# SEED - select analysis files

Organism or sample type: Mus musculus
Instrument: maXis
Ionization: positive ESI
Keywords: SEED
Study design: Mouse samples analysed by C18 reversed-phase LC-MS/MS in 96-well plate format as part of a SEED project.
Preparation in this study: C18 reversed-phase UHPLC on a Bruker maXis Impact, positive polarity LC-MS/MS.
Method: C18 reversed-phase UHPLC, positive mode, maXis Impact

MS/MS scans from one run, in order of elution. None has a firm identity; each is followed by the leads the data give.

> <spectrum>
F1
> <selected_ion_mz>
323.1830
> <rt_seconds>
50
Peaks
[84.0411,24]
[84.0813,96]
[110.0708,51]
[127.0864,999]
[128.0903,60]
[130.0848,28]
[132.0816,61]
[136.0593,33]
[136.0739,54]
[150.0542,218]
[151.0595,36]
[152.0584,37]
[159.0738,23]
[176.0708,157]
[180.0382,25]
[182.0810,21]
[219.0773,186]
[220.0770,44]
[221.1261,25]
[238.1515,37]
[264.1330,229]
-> Tentative composition C14H23N6O3+.
Peak assignments: 84.0813 = C5H10N+; 110.0708 = C5H8N3+; 127.0864 = C6H11N2O+; 132.0816 = C9H10N+; 150.0542 = C8H8NO2+; 176.0708 = C10H10NO2+; 219.0773 = C11H11N2O3+

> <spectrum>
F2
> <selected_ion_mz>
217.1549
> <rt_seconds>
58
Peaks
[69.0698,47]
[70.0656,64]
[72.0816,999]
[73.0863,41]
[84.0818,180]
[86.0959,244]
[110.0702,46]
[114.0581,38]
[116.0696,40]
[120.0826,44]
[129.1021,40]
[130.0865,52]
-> Likely formula C10H20N2O3 ([M+H]+, ion C10H21N2O3+). Class: Carboxylic acids and derivatives. A better scan would help confirm this.
Peak assignments: 69.0698 = C5H9+; 70.0656 = C4H8N+; 72.0816 = C4H10N+; 86.0959 = C5H12N+; 116.0696 = C5H10NO2+; 130.0865 = C6H12NO2+ (loss of C4H9NO)

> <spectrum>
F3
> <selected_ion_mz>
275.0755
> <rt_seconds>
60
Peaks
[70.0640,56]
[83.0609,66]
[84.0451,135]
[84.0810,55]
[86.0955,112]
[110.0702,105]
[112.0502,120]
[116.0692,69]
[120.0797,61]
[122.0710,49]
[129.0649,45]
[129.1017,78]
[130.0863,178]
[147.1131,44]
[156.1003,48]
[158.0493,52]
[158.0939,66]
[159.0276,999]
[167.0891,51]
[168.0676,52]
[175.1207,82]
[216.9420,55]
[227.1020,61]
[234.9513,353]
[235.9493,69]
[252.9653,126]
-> [M+Na]+ of C10H12N4O4; best candidate, uncertain: Deoxyinosine, O=c1[nH]cnc2c1ncn2C1CC(O)C(CO)O1.
Peak assignments: 83.0609 = C4H7N2+; 84.0451 = C4H6NO+; 84.0810 = C5H10N+; 112.0502 = C4H6N3O+; 122.0710 = C6H8N3+; 129.0649 = C5H9N2O2+; 159.0276 = C5H4N4NaO+
Candidates for C10H12N4O4 [M+Na]+, with the chance of each: Deoxyinosine, O=c1[nH]cnc2c1ncn2C1CC(O)C(CO)O1: 0.56; none of these: 0.44

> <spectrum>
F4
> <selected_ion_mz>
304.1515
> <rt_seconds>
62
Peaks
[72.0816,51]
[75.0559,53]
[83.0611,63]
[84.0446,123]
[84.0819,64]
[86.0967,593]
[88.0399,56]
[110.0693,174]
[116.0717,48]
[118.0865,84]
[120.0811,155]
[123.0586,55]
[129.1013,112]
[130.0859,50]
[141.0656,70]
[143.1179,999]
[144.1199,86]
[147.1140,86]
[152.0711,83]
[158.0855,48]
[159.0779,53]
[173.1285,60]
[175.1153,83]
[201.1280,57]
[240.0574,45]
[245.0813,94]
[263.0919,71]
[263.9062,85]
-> Low-mass fragments fit 173.1285 C8H17N2O2+, 152.0711 C8H10NO2+, 143.1179 C7H15N2O+, 141.0656 C6H9N2O2+, 118.0865 C5H12NO2+, 88.0399 C3H6NO2+, 86.0967 C5H12N+, 84.0446 C4H6NO+, 83.0611 C4H7N2+, 75.0559 C2H7N2O+. Formula candidates: C13H26N3OS2+ (score 0.08, explains 43%).

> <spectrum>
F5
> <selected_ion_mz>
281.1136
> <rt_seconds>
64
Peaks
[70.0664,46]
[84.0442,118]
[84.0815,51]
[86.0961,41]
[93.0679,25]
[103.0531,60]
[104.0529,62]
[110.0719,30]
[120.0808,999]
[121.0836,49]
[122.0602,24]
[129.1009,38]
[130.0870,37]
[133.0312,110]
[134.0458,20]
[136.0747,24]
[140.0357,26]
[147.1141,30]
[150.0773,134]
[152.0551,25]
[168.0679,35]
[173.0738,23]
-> Likely formula C13H16N2O5 ([M+H]+, ion C13H17N2O5+).
Peak assignments: 84.0442 = C4H6NO+; 84.0815 = C5H10N+; 86.0961 = C5H12N+
Candidates for C13H16N2O5 [M+H]+, with the chance of each: H-phe-asp-oh, NC(Cc1ccccc1)C(=O)NC(CC(=O)O)C(=O)O: 0.46; none of these: 0.54

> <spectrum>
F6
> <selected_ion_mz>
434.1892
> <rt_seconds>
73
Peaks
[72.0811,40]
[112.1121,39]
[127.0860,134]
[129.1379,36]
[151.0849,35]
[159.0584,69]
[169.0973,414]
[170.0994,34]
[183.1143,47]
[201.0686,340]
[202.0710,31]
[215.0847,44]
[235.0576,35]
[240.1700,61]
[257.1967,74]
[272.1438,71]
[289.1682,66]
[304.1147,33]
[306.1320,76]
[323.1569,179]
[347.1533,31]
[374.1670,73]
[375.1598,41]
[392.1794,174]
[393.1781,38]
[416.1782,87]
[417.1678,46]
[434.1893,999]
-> Likely formula C17H31N5O4S2 ([M+H]+, ion C17H32N5O4S2+). Class: Carboxylic acids and derivatives.
Peak assignments: 72.0811 = C4H10N+; 112.1121 = C7H14N+; 127.0860 = C6H11N2O+; 129.1379 = C7H17N2+; 159.0584 = C6H11N2OS+; 169.0973 = C8H13N2O2+; 201.0686 = C8H13N2O2S+; 240.1700 = C12H22N3O2+; 257.1967 = C12H25N4O2+; 289.1682 = C12H25N4O2S+; 304.1147 = C12H22N3O2S2+; 323.1569 = C12H27N4O2S2+; 347.1533 = C17H23N4O2S+ (loss of H9NO2S); 374.1670 = C15H28N5O2S2+ (loss of C2H4O2); 392.1794 = C15H30N5O3S2+ (loss of C2H2O); 416.1782 = C17H30N5O3S2+ (loss of H2O); 434.1893 = C17H32N5O4S2+ (precursor)

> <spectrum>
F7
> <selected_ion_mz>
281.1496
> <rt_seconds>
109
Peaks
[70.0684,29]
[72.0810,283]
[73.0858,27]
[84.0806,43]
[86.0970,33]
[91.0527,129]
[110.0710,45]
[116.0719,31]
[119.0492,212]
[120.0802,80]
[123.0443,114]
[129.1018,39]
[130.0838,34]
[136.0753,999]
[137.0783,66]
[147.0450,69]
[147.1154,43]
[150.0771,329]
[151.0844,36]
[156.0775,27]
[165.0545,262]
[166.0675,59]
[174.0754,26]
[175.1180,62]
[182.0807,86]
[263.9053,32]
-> Likely formula C14H20N2O4 ([M+H]+, ion C14H21N2O4+). Class: Carboxylic acids and derivatives.
Peak assignments: 72.0810 = C4H10N+; 84.0806 = C5H10N+; 119.0492 = C8H7O+; 123.0443 = C7H7O2+; 136.0753 = C8H10NO+; 147.0450 = C9H7O2+; 165.0545 = C9H9O3+; 182.0807 = C9H12NO3+ (loss of C5H9NO)
Candidates for C14H20N2O4 [M+H]+, with the chance of each: Val-Tyr, CC(C)C(N)C(=O)NC(Cc1ccc(O)cc1)C(=O)O: 0.30; CCCC(N)C(=O)NC(Cc1ccc(O)cc1)C(=O)O: 0.04; none of these: 0.66

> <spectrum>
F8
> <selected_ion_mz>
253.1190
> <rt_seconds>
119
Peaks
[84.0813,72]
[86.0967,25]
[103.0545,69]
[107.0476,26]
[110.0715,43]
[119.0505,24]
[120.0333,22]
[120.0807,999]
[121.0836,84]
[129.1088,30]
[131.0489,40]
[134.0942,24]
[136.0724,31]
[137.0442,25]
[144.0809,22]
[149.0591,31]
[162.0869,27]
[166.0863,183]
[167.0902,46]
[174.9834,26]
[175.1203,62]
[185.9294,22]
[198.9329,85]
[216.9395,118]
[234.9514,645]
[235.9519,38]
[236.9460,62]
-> Tentatively Ser-phe, NC(CO)C(=O)NC(Cc1ccccc1)C(=O)O or a related isomer (C12H16N2O4, [M+H]+). Class: Carboxylic acids and derivatives.
Peak assignments: 84.0813 = C5H10N+; 103.0545 = C8H7+; 166.0863 = C9H12NO2+ (loss of C3H5NO2)
Candidates for C12H16N2O4 [M+H]+, with the chance of each: Ser-phe, NC(CO)C(=O)NC(Cc1ccccc1)C(=O)O: 0.35; none of these: 0.65

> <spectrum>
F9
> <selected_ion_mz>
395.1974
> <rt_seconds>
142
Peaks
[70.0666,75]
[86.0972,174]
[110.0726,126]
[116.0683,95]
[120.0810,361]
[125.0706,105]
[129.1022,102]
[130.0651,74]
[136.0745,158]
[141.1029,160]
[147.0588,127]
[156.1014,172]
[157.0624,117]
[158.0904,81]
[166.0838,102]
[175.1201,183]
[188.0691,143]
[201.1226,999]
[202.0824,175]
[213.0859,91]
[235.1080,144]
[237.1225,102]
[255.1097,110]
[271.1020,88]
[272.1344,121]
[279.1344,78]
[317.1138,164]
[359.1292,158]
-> Low-mass fragments fit 141.1029 C7H13N2O+, 130.0651 C9H8N+, 129.1022 C6H13N2O+.

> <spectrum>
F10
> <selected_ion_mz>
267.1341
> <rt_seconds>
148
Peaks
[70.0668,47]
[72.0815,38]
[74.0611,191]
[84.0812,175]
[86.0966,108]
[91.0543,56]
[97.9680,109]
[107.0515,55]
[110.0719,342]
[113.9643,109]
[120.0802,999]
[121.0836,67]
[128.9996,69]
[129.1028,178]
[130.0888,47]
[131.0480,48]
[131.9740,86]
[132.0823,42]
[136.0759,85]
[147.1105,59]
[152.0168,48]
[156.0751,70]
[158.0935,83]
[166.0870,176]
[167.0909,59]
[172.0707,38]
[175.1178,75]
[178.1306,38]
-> Tentatively H-Thr-Phe-OH, CC(O)C(N)C(=O)NC(Cc1ccccc1)C(=O)O or a related isomer (C13H18N2O4, [M+H]+). Class: Carboxylic acids and derivatives.
Peak assignments: 84.0812 = C5H10N+; 86.0966 = C5H12N+; 91.0543 = C7H7+; 129.1028 = C6H13N2O+; 136.0759 = C8H10NO+; 166.0870 = C9H12NO2+
Candidates for C13H18N2O4 [M+H]+, with the chance of each: H-Thr-Phe-OH, CC(O)C(N)C(=O)NC(Cc1ccccc1)C(=O)O: 0.18; none of these: 0.82

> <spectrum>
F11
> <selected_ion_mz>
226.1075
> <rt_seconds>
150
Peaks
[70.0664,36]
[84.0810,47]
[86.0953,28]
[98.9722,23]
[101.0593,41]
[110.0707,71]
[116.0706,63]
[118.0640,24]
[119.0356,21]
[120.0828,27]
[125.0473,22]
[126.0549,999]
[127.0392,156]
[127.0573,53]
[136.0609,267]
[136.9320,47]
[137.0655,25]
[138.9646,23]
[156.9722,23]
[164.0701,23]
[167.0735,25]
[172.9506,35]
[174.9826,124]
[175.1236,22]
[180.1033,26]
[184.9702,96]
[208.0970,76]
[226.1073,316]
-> Tentative composition C11H16NO4+.
Peak assignments: 84.0810 = C5H10N+; 101.0593 = C5H9O2+; 116.0706 = C5H10NO2+; 126.0549 = C6H8NO2+; 127.0392 = C6H7O3+ (loss of C5H9NO); 136.0609 = C4H10NO4+ (loss of C7H6); 208.0970 = C11H14NO3+ (loss of H2O); 226.1073 = C11H16NO4+ (precursor)

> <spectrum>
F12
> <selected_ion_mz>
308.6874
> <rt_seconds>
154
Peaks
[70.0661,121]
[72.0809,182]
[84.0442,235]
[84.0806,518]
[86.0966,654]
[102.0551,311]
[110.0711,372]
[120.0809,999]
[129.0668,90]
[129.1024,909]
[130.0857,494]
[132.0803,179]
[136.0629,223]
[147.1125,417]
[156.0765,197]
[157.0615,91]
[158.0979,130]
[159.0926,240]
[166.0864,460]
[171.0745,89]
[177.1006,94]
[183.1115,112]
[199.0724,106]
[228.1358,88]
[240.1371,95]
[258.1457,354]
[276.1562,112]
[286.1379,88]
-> Low-mass fragments fit 102.0551 C4H8NO2+, 86.0966 C5H12N+, 84.0806 C5H10N+, 84.0442 C4H6NO+, 72.0809 C4H10N+.

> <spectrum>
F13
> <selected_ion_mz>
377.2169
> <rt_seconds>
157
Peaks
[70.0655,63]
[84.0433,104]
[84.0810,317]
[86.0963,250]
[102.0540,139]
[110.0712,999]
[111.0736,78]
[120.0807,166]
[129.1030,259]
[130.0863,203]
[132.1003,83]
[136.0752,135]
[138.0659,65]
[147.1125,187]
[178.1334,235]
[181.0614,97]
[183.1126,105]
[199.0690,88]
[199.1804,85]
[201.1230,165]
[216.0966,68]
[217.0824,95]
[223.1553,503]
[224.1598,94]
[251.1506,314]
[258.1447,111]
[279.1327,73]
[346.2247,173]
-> Low-mass fragments fit 147.1125 C6H15N2O2+, 138.0659 C6H8N3O+, 130.0863 C6H12NO2+, 110.0712 C5H8N3+, 86.0963 C5H12N+, 84.0810 C5H10N+, 70.0655 C4H8N+.

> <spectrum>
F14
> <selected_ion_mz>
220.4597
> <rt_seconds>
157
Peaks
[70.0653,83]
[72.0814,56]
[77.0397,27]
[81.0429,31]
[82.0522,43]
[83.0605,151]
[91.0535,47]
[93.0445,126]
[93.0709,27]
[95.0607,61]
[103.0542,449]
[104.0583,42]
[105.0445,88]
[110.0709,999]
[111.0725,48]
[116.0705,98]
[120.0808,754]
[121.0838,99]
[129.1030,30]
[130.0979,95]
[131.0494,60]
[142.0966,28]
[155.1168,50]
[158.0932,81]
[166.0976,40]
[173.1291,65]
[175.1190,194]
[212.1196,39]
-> No confident match or formula.

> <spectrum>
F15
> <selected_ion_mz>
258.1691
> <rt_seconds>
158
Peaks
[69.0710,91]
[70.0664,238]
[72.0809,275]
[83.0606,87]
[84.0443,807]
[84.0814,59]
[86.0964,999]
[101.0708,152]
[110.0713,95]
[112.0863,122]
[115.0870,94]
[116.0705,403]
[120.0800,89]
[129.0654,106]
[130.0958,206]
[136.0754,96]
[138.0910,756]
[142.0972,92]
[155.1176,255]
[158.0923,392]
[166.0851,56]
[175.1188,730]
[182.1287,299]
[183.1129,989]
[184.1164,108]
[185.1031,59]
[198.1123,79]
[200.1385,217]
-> Tentative composition C13H24NO4+. The call may need more than this one scan.

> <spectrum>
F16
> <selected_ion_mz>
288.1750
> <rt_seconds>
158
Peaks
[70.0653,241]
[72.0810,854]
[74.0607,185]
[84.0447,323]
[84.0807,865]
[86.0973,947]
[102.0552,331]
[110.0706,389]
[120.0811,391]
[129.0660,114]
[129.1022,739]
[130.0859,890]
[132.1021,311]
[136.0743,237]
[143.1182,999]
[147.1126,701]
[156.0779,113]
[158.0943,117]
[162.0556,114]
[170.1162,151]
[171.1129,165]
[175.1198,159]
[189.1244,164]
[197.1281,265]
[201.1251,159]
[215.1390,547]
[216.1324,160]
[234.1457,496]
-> Low-mass fragments fit 171.1129 C8H15N2O2+, 147.1126 C6H15N2O2+, 143.1182 C7H15N2O+, 132.1021 C6H14NO2+, 129.1022 C6H13N2O+, 129.0660 C5H9N2O2+, 110.0706 C5H8N3+, 102.0552 C4H8NO2+, 84.0807 C5H10N+, 84.0447 C4H6NO+, 74.0607 C3H8NO+, 72.0810 C4H10N+, 70.0653 C4H8N+.

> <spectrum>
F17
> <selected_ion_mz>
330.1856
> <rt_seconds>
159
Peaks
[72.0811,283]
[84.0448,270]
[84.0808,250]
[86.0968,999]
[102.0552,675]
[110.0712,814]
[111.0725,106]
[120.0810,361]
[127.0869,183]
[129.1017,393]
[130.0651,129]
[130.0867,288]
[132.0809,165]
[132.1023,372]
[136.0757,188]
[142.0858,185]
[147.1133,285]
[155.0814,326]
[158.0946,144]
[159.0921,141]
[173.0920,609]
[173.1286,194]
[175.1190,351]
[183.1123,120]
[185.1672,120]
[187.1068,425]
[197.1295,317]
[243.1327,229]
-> Low-mass fragments fit 173.1286 C8H17N2O2+, 173.0920 C7H13N2O3+, 155.0814 C7H11N2O2+, 136.0757 C8H10NO+, 132.1023 C6H14NO2+, 132.0809 C9H10N+, 130.0867 C6H12NO2+, 130.0651 C9H8N+, 127.0869 C6H11N2O+, 110.0712 C5H8N3+, 102.0552 C4H8NO2+, 86.0968 C5H12N+, 84.0808 C5H10N+, 84.0448 C4H6NO+, 72.0811 C4H10N+.

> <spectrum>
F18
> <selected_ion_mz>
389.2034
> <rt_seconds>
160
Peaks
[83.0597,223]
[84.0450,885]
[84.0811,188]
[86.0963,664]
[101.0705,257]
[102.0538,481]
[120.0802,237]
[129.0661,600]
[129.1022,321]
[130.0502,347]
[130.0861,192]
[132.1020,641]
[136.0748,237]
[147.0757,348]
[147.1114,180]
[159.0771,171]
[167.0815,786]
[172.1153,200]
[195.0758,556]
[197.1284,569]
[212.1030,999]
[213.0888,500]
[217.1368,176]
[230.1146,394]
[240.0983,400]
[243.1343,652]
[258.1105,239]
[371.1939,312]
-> Tentatively Glu-Gln-Leu, CC(C)CC(NC(=O)C(CCC(N)=O)NC(=O)C(N)CCC(=O)O)C(=O)O or a related isomer (C16H28N4O7, [M+H]+).
Peak assignments: 83.0597 = C4H7N2+; 84.0450 = C4H6NO+; 84.0811 = C5H10N+; 86.0963 = C5H12N+; 101.0705 = C4H9N2O+; 129.0661 = C5H9N2O2+; 129.1022 = C6H13N2O+; 130.0502 = C5H8NO3+; 130.0861 = C6H12NO2+; 132.1020 = C6H14NO2+; 136.0748 = C8H10NO+; 147.0757 = C5H11N2O3+; 159.0771 = C6H11N2O3+; 167.0815 = C8H11N2O2+; 195.0758 = C9H11N2O3+; 197.1284 = C10H17N2O2+; 212.1030 = C9H14N3O3+; 213.0888 = C12H11N3O+•; 240.0983 = C10H14N3O4+; 243.1343 = C11H19N2O4+; 371.1939 = C16H27N4O6+ (loss of H2O)
Candidates for C16H28N4O7 [M+H]+, with the chance of each: Glu-Gln-Leu, CC(C)CC(NC(=O)C(CCC(N)=O)NC(=O)C(N)CCC(=O)O)C(=O)O: 0.19; Gln-Glu-Ile, CCC(C)C(NC(=O)C(CCC(=O)O)NC(=O)C(N)CCC(N)=O)C(=O)O: 0.06; Gln-Glu-Leu, CC(C)CC(NC(=O)C(CCC(=O)O)NC(=O)C(N)CCC(N)=O)C(=O)O: 0.05; Glu-Gln-Ile, CCC(C)C(NC(=O)C(CCC(N)=O)NC(=O)C(N)CCC(=O)O)C(=O)O: 0.04; none of these: 0.66

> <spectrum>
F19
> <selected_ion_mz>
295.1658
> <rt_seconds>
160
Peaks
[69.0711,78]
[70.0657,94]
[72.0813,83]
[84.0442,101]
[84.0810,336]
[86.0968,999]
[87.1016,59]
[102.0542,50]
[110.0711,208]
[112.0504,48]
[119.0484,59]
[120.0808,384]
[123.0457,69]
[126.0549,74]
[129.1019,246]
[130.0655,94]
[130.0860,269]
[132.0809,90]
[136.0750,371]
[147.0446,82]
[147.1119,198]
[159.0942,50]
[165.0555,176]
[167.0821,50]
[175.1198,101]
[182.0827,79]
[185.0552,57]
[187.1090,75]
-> Tentatively H-Tyr-Leu-OH, CC(C)CC(NC(=O)C(N)Cc1ccc(O)cc1)C(=O)O or a related isomer (C15H22N2O4, [M+H]+).
Peak assignments: 70.0657 = C4H8N+; 72.0813 = C4H10N+; 84.0442 = C4H6NO+; 84.0810 = C5H10N+; 86.0968 = C5H12N+; 102.0542 = C4H8NO2+; 119.0484 = C8H7O+; 126.0549 = C6H8NO2+; 129.1019 = C6H13N2O+; 130.0655 = C9H8N+; 130.0860 = C6H12NO2+; 132.0809 = C9H10N+; 136.0750 = C8H10NO+; 147.0446 = C9H7O2+; 147.1119 = C6H15N2O2+; 165.0555 = C9H9O3+; 167.0821 = C8H11N2O2+; 185.0552 = C7H9N2O4+
